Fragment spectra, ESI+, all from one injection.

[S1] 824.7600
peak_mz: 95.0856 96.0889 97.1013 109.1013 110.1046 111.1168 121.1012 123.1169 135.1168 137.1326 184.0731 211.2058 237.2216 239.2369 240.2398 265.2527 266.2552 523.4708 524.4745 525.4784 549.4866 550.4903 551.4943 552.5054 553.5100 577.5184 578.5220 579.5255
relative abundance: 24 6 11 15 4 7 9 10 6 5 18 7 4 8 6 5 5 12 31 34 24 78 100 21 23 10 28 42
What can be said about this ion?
Small ions: 135.1168 C10H15+, 123.1169 C9H15+, 121.1012 C9H13+, 111.1168 C8H15+, 109.1013 C8H13+, 97.1013 C7H13+, 95.0856 C7H11+. Observed at 4225 s.

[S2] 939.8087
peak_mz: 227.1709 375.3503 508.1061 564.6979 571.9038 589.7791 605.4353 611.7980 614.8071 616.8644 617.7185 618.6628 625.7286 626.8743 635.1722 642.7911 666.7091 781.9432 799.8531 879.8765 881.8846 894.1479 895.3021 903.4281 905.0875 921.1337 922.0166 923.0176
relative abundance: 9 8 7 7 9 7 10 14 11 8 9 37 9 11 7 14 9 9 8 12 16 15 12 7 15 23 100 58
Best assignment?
Best ion formula, uncertain: C59H107N2O6+. Another ion of the same compound would help confirm this. Observed at 4223 s.

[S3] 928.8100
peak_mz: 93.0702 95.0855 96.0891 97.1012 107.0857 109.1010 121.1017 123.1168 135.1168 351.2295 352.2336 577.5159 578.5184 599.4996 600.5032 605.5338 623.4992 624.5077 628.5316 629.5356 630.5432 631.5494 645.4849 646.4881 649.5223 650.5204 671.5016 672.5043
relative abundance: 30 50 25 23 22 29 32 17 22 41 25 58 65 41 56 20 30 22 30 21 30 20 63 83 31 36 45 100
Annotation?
Small ions: 135.1168 C10H15+, 123.1168 C9H15+, 121.1017 C9H13+, 109.1010 C8H13+, 107.0857 C8H11+, 97.1012 C7H13+, 95.0855 C7H11+, 93.0702 C7H9+. Observed at 4223 s.

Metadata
Species: Mus musculus; MERS coronavirus
Mass spectrometer: LTQ Orbitrap Velos
Run details: strain: C57BL/6J-hDPP4; material: lung; time: day 2; dose: 5x10^4 pfu; method: lipidomics LC-MS/MS positive mode, LTQ Orbitrap Velos, HSS T3; treatment: icMERS-CoV MA1 infection, 5x10^4 pfu
Title: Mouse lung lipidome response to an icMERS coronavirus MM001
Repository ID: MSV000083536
